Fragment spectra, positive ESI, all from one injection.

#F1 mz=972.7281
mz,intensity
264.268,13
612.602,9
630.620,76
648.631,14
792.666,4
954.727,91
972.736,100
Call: A weak lead: Hex2Cer 42:2;O2, C54H101NO13, [M+H]+. Retention time: 460 s.
Peak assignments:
972.736: precursor
954.727: C54H100NO12+ (loss of H2O)
648.631: C42H82NO3+
630.620: C42H80NO2+
264.268: C18H34N+

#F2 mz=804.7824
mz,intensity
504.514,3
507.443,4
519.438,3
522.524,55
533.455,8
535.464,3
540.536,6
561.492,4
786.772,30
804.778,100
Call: Tentative composition C52H102NO4+. Retention time: 581 s.
Peak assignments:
804.778: precursor
786.772: C52H100NO3+ (loss of H2O)
540.536: C34H70NO3+
522.524: C34H68NO2+
507.443: C32H59O4+
504.514: C34H66NO+
Structure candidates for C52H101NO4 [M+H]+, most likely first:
14% CCCCCCCCC=CCCCCCCCC(=O)OCC(NC(=O)CCCCCCCCCCCCCCC)C(O)CCCCCCCCCCCCCCC (in silico)
86% something else

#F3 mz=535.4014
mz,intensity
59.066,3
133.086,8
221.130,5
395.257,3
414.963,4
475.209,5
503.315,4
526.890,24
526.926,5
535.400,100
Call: By mass alone: 133.086 C6H13O3+. Retention time: 174 s.

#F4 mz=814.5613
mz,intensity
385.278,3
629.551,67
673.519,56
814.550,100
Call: Tentative composition C42H82NNaO10P+. This ion alone may not settle the call. Retention time: 373 s.

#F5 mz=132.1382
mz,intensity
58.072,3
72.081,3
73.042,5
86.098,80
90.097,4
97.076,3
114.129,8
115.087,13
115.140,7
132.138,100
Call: Tentative composition C7H18NO+. This spectrum alone may not be enough to confirm it. Retention time: 270 s.

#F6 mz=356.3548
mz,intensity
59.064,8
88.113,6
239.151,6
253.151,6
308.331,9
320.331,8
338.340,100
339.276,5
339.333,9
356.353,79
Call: C22H46NO2+; most likely C22H45NO2 as [M+H]+. No structure assigned. Retention time: 214 s.
Peak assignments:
356.353: precursor
338.340: C22H44NO+ (loss of H2O)
320.331: C22H42N+ (loss of 2 H2O)
308.331: C21H42N+ (loss of CH4O2)
88.113: C5H14N+

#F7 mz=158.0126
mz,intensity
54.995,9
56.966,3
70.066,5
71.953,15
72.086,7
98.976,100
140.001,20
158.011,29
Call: Reads as inorganic or metal-containing ion. Retention time: 201 s.

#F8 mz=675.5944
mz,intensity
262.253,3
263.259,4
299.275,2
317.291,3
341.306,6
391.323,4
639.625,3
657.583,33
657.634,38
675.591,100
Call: The ion is C43H79O5+. Likely class: Glycerolipids. Retention time: 520 s.
Peak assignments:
675.591: precursor
657.583: C43H77O4+ (loss of H2O)
391.323: C25H43O3+
341.306: C21H41O3+

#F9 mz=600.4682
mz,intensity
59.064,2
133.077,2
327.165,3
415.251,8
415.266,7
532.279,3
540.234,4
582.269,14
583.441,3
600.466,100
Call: Neutral losses: NH3 to 583.441. Retention time: 182 s.

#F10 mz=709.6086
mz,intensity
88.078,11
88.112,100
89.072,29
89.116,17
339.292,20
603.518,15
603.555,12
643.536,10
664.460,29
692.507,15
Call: By mass alone: 89.072 C3H9N2O+, 88.112 C5H14N+. Retention time: 485 s.

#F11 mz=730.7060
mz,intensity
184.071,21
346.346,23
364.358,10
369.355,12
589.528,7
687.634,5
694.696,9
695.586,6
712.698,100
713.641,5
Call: Candidate ion formulas, none certain: C48H92NO3+, score 0.86. Top candidate: [M+H]+ of C48H91NO3. Assuming C48H92NO3+: fragment formulas: 712.698 C48H90NO2+, 364.358 C24H46NO+, 346.346 C24H44N+. Retention time: 558 s.

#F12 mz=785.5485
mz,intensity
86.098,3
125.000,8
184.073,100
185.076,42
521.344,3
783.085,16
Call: Tentative composition C42H78N2O9P+. Retention time: 386 s.
Peak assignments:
184.073: C5H15NO4P+
125.000: C2H6O4P+

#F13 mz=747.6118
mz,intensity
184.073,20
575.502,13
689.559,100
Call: Candidate ion formulas, none certain: C41H83N2O9+, score 0.15. Retention time: 330 s.

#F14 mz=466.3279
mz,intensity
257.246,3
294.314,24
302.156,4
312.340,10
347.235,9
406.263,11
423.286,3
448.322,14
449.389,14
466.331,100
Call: Tentative composition C23H49NO6P+. This scan alone may not settle the call. Retention time: 171 s.

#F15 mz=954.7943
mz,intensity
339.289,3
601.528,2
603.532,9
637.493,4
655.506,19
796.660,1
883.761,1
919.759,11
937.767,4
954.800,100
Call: Neutral losses: NH3 to 937.767, H2O + NH3 to 919.759. Retention time: 582 s.

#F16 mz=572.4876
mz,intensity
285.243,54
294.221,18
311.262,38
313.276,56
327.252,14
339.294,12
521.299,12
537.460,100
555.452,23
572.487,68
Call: Tentative composition C33H66NO6+. This scan alone may not settle the call. Retention time: 316 s.
Peak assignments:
572.487: precursor
327.252: C19H35O4+
313.276: C22H35N+•
311.262: C22H33N+•
294.221: C21H28N+
285.243: C17H33O3+

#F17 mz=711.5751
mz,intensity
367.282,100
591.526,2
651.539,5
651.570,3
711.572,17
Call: A weak lead: MG 17:0, C20H40O4, [2M+Na]+. This ion alone may not settle the call. Retention time: 195 s.
Peak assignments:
711.572: precursor
367.282: C20H40NaO4+

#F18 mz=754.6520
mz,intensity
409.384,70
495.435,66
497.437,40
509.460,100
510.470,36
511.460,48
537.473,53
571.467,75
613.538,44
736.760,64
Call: Unassigned. Retention time: 584 s.

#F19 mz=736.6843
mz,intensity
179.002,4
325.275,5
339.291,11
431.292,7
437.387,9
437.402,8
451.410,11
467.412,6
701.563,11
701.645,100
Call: Neutral losses: H2O + NH3 to 701.645. Candidate ion formulas, none certain: C46H90NO5+, score 0.57. Top candidate: [M+NH4]+ of C46H86O5. Assuming C46H90NO5+: assigned ions: 701.645 C46H85O4+, 467.412 C29H55O4+, 325.275 C20H37O3+. Retention time: 571 s.

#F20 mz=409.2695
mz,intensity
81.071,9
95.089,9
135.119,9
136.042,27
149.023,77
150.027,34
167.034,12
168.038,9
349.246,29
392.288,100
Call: Not annotated. Retention time: 204 s.

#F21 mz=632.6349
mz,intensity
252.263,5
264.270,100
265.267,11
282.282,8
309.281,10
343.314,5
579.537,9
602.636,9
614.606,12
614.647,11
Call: The ion is C42H82NO2+. Likely class: Sphingolipids. This scan alone may not settle the call. Retention time: 502 s.
Peak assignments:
264.270: C18H34N+

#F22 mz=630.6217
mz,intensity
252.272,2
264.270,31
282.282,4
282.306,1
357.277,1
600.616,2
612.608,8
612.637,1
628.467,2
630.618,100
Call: Tentative composition C42H80NO2+. This scan alone may not settle the call. Retention time: 474 s.
Peak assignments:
630.618: precursor
612.608: C42H78NO+ (loss of H2O)
264.270: C18H34N+

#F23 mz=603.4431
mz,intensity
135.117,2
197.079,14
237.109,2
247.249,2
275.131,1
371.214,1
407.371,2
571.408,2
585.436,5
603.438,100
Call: By mass alone: 135.117 C10H15+. Retention time: 599 s.

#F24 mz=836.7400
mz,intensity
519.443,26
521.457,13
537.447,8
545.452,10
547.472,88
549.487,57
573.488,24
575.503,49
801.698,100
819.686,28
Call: Tentative composition C51H98NO7+. Retention time: 531 s.
Peak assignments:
801.698: C51H93O6+ (loss of H2O + NH3)
575.503: C37H67O4+
549.487: C35H65O4+
547.472: C35H63O4+
521.457: C33H61O4+
519.443: C33H59O4+

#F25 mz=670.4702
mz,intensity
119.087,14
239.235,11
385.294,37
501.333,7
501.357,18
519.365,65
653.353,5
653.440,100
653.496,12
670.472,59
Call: Tentative composition C40H64NO7+. Retention time: 306 s.
Peak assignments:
670.472: precursor
653.440: C40H61O7+ (loss of NH3)
519.365: C31H51O6+
501.357: C31H49O5+
385.294: C22H41O5+

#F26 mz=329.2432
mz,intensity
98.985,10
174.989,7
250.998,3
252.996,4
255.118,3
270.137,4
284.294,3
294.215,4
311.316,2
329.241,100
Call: Unassigned. Retention time: 199 s.

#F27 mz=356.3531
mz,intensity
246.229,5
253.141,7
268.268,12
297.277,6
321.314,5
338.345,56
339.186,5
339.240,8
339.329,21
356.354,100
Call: The ion is C22H46NO2+. Retention time: 145 s.

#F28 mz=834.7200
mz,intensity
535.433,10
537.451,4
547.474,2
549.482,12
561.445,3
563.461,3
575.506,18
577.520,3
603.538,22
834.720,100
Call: Tentative composition C51H96NO7+. This ion alone may not settle the call. Retention time: 561 s.
Peak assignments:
834.720: precursor
603.538: C39H71O4+
577.520: C37H69O4+
575.506: C37H67O4+
547.474: C35H63O4+
537.451: C33H61O5+

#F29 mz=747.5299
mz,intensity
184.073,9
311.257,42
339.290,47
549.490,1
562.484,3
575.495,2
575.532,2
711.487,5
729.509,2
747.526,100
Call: Candidate ion formulas, none certain: C39H76N2O9P+, score 0.18. Retention time: 307 s.

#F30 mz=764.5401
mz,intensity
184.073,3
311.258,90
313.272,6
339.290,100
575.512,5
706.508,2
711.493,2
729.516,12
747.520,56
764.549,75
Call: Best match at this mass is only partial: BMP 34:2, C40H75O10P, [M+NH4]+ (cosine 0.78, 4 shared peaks). Retention time: 309 s.

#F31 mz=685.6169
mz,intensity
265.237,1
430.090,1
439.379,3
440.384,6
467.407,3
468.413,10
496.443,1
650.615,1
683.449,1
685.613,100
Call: Tentative composition C41H82NO6+. What was isolated is the M+1 isotope of that ion. Retention time: 543 s.

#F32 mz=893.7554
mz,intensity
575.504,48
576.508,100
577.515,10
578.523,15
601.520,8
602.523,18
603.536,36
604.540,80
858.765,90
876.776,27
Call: Tentative composition C56H102NaO6+. Retention time: 566 s.
Peak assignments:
603.536: C39H71O4+
577.515: C35H70NaO4+

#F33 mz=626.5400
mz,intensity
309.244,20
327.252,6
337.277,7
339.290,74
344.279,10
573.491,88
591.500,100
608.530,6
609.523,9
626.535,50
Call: C37H72NO6+; most likely C37H68O6 as [M+NH4]+. No structure assigned. Retention time: 352 s.
Peak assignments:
626.535: precursor
591.500: C37H67O5+ (loss of H2O + NH3)
573.491: C37H65O4+ (loss of 2 H2O + NH3)
344.279: C19H38NO4+
339.290: C21H39O3+
327.252: C19H35O4+
309.244: C19H33O3+

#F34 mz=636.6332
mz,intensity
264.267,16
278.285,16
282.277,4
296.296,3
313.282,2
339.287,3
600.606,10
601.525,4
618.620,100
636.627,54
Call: A weak lead: Cer 41:1;O2, C41H81NO3, [M+H]+. Retention time: 517 s.
Peak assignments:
636.627: precursor
618.620: C41H80NO2+ (loss of H2O)
600.606: C41H78NO+ (loss of 2 H2O)
278.285: C19H36N+

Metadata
Species: Homo sapiens
Dose: 200 uM
Genotype: TM6SF2 E167K overexpression
Strain: HuH-7_Lok
Medium: delipidated serum DMEM
Material: cells
Treatment: BSA-oleic acid
Time: 24 hours
Method: positive mode QTOF
Data set: Metabolomics Workbench ST000680 - GNPS - Functional genomics study on Non Alcoholic fatty liver disease (NAFLD) - part III
